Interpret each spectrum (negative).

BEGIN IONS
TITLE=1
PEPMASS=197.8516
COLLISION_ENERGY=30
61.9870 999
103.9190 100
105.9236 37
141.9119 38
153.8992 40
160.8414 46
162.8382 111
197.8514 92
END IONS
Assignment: Reads as inorganic or metal-containing ion. Elutes at 12.4 min.

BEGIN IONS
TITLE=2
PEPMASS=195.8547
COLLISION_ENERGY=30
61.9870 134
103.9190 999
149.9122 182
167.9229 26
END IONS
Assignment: Reads as inorganic or metal-containing ion. The spectrum may be mixed. Elutes at 12.4 min.

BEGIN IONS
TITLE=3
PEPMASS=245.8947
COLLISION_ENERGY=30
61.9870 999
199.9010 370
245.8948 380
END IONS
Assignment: Reads as inorganic or metal-containing ion. This scan alone may not settle the call. Elutes at 12.4 min.

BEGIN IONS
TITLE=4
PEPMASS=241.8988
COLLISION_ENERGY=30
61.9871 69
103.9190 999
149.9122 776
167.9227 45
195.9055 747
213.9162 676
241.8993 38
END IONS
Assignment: Reads as inorganic or metal-containing ion. Elutes at 12.4 min.

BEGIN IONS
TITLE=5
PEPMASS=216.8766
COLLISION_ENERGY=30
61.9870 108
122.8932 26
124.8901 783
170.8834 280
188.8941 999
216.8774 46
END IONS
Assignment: Reads as inorganic or metal-containing ion. Elutes at 12.4 min.

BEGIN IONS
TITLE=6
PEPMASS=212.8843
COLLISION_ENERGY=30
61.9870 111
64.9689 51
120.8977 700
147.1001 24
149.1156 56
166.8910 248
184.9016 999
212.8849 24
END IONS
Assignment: Reads as inorganic or metal-containing ion. Elutes at 12.4 min.

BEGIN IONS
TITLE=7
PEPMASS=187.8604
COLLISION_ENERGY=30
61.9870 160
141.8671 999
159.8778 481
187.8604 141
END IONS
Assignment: Reads as inorganic or metal-containing ion. Elutes at 12.4 min.

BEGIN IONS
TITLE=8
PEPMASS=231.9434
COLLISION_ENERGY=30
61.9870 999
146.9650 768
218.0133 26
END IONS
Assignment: Reads as inorganic or metal-containing ion. Elutes at 12.4 min.

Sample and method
Organism or sample type: Arabidopsis thaliana
MS platform: Thermo Q Exactive HF hybrid Orbitrap
Material: plant tissue
Method: HILIC amide, negative mode
Dataset: Arabidopsis Nit1 knockout metabolomics
